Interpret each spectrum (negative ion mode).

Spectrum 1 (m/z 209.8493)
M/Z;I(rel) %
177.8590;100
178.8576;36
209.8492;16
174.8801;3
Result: Reads as inorganic or metal-containing ion. Eluted at 1815 s. CE 21.5.

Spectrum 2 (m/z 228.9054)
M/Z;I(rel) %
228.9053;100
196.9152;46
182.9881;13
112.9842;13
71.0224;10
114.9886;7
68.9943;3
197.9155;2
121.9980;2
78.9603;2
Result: Reads as inorganic or metal-containing ion. Eluted at 1815 s. CE 21.5.

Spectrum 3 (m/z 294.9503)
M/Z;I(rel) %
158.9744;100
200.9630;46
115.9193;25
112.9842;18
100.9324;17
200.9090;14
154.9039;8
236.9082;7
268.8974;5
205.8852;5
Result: Reads as inorganic or metal-containing ion. Eluted at 1815 s. CE 21.5.

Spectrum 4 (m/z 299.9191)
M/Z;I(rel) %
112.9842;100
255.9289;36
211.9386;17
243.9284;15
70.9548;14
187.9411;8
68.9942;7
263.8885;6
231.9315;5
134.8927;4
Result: Reads as inorganic or metal-containing ion. Eluted at 1815 s. CE 21.5.

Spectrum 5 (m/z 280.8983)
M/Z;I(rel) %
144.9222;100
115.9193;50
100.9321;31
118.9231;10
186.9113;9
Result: Reads as inorganic or metal-containing ion. Eluted at 1816 s. CE 21.5.

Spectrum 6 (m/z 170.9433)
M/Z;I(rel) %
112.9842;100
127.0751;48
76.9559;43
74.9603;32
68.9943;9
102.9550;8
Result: Reads as inorganic or metal-containing ion. The spectrum may be mixed. Eluted at 1816 s. CE 21.5.

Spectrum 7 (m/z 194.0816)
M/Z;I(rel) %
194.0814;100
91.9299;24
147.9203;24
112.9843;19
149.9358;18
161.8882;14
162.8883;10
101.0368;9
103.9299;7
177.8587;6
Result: Reads as inorganic or metal-containing ion. The spectrum may be mixed. Eluted at 1817 s. CE 21.5.

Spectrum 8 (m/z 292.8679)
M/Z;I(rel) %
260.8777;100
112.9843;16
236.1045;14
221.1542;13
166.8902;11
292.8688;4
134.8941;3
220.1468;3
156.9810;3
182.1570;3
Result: Reads as inorganic or metal-containing ion. Eluted at 1817 s. CE 21.5.

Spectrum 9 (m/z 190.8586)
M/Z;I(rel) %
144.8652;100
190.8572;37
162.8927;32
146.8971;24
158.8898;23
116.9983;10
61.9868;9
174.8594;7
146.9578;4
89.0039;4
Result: Reads as inorganic or metal-containing ion. The spectrum may be mixed. Eluted at 1817 s. CE 21.5.

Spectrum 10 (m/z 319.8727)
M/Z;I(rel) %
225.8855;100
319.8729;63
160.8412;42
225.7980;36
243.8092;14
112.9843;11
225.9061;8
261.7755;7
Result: Reads as inorganic or metal-containing ion. Eluted at 1818 s. CE 21.5.

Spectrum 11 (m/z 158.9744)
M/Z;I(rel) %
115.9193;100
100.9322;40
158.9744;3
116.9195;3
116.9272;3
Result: Reads as inorganic or metal-containing ion. Eluted at 1818 s. CE 21.5.

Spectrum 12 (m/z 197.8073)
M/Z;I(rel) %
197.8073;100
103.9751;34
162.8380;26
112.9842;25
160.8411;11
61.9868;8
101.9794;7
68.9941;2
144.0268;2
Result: Reads as inorganic or metal-containing ion. Eluted at 1818 s. CE 21.5.

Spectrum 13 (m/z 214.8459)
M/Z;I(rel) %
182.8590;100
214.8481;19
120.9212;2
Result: Reads as inorganic or metal-containing ion. A better scan would help confirm this. The spectrum may be mixed. Eluted at 1818 s. CE 21.5.

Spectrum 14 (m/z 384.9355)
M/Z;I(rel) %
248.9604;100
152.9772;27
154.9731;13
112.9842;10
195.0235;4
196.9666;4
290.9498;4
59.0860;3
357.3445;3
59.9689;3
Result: Reads as inorganic or metal-containing ion. Eluted at 1819 s. CE 21.5.

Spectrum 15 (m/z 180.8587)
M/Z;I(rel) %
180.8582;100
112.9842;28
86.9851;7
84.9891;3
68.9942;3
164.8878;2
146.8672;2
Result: Reads as inorganic or metal-containing ion. The spectrum may be mixed. Eluted at 1819 s. CE 21.5.

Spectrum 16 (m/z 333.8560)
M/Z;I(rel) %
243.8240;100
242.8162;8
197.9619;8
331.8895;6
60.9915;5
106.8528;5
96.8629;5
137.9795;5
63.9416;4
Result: Reads as inorganic or metal-containing ion. A better scan would help confirm this. Eluted at 1819 s. CE 21.5.

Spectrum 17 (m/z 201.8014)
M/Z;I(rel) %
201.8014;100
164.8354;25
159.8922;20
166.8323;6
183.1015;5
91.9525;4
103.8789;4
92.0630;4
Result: Reads as inorganic or metal-containing ion. The spectrum may be mixed. Eluted at 1819 s. CE 21.5.

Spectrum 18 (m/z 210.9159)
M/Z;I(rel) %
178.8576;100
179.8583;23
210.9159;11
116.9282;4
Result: Reads as inorganic or metal-containing ion. The spectrum may be mixed. Eluted at 1819 s. CE 21.5.

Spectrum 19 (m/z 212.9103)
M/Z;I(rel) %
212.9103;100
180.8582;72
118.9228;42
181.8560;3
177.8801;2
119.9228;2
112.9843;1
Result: Reads as inorganic or metal-containing ion. Eluted at 1820 s. CE 21.5.

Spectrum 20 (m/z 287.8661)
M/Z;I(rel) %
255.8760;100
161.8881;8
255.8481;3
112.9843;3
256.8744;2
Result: Reads as inorganic or metal-containing ion. A better scan would help confirm this. Eluted at 1820 s. CE 21.5.

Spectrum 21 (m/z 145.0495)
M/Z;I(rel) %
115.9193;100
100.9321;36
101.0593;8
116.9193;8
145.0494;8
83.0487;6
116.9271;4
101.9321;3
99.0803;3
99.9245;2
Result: Reads as inorganic or metal-containing ion. The spectrum may be mixed. Eluted at 1820 s. CE 21.5.

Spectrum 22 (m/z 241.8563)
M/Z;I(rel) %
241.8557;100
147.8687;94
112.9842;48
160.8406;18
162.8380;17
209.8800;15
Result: Reads as inorganic or metal-containing ion. A better scan would help confirm this. Eluted at 1820 s. CE 21.5.

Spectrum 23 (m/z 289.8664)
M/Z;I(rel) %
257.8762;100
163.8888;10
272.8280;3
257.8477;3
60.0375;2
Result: Reads as inorganic or metal-containing ion. A better scan would help confirm this. Eluted at 1820 s. CE 21.5.

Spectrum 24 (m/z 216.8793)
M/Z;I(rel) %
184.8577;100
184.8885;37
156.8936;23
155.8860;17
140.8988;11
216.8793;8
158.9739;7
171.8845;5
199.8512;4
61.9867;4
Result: Reads as inorganic or metal-containing ion. The spectrum may be mixed. Eluted at 1821 s. CE 21.5.

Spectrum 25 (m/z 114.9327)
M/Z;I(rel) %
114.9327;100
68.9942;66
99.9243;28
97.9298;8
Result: Reads as inorganic or metal-containing ion. A better scan would help confirm this. The spectrum may be mixed. Eluted at 1821 s. CE 21.5.

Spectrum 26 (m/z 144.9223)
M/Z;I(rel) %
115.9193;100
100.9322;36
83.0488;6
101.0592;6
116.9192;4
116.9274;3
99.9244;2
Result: Reads as inorganic or metal-containing ion. Eluted at 1821 s. CE 21.5.

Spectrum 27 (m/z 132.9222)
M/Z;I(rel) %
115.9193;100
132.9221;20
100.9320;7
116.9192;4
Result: Reads as inorganic or metal-containing ion. A better scan would help confirm this. Eluted at 1821 s. CE 21.5.

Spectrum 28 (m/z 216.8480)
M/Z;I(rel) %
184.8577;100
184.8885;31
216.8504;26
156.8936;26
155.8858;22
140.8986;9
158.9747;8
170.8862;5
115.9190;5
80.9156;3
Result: Reads as inorganic or metal-containing ion. The spectrum may be mixed. Eluted at 1822 s. CE 21.5.

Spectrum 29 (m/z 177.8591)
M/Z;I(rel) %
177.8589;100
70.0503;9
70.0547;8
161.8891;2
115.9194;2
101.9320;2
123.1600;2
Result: Reads as inorganic or metal-containing ion. A better scan would help confirm this. Eluted at 1822 s. CE 21.5.

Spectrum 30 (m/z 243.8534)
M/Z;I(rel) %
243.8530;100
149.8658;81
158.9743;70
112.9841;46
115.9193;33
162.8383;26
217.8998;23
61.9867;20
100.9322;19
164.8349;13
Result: Reads as inorganic or metal-containing ion. The spectrum may be mixed. Eluted at 1822 s. CE 21.5.

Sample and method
Organism: Solanum lycopersicum
Mass spectrometer: Thermo Q Exactive Plus Orbitrap
Method: C30 reversed phase, negative mode
Strain: Moneymaker
Extract: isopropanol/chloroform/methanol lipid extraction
Material: roots
Treatment: control (no waterlogging)
Dataset: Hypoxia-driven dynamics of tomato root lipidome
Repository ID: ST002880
